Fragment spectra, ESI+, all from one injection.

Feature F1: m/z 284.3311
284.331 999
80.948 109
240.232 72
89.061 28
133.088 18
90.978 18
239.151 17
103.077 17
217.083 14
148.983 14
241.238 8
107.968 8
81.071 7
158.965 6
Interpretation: Composition C19H42N+; not identified further. A better scan would help confirm this. RT 7.6 min.

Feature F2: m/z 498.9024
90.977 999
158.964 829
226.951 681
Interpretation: Reads as salt cluster ion (C7H3O10F6Na6+). Confidence 0.96. RT 7.7 min.

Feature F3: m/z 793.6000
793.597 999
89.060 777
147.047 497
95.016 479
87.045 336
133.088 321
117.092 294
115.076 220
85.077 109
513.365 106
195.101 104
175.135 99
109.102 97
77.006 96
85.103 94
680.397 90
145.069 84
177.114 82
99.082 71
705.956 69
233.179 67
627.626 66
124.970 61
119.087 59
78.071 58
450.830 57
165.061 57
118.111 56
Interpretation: Tentative composition C48H82NaO7+. This ion alone may not settle the call. RT 7.7 min.

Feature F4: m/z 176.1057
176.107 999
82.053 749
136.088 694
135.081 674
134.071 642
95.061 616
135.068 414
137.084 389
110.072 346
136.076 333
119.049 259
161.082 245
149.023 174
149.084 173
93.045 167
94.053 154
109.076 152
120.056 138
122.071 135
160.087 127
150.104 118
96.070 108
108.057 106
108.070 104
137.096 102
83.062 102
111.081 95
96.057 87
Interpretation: Low-mass fragments fit 160.087 C9H10N3+, 134.071 C7H8N3+, 122.071 C6H8N3+, 109.076 C6H9N2+. RT 7.5 min.

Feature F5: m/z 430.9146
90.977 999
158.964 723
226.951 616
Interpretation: Reads as salt cluster ion (C6H6O12Na7+). Confidence 0.84. RT 7.7 min.

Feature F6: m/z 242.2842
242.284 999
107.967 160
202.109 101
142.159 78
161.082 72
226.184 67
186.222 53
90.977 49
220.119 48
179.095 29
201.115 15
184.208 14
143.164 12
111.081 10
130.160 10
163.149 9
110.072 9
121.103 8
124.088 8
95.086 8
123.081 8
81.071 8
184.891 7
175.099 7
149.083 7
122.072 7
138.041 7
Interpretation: Composition C16H36N+; not identified further. RT 7.7 min.

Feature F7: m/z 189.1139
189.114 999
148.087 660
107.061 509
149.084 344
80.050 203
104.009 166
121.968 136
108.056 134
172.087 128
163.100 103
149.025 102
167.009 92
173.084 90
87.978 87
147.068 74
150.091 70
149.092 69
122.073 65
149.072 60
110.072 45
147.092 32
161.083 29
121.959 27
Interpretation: Tentative composition C10H13N4+. Confidence 0.88. RT 7.7 min.
Assigned peaks: 80.050: C5H6N+; 107.061: C6H7N2+ loss of C4H6N2; 108.056: C5H6N3+ loss of C5H7N; 110.072: C5H8N3+ loss of C5H5N; 147.092: C9H11N2+ loss of CH2N2; 148.087: C8H10N3+ loss of C2H3N; 172.087: C10H10N3+ loss of NH3; 189.114: C10H13N4+ precursor

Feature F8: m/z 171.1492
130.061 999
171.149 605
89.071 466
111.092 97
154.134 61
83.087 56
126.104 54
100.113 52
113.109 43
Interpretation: Tentative composition C9H19N2O+. RT 7.5 min.

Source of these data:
Listed for the study as a whole: Homo sapiens, environmental samples
MS platform: Orbitrap (Q-Exactive)
Study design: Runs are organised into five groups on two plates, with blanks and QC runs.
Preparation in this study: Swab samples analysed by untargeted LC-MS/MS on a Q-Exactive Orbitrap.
Sample: material: swab
MassIVE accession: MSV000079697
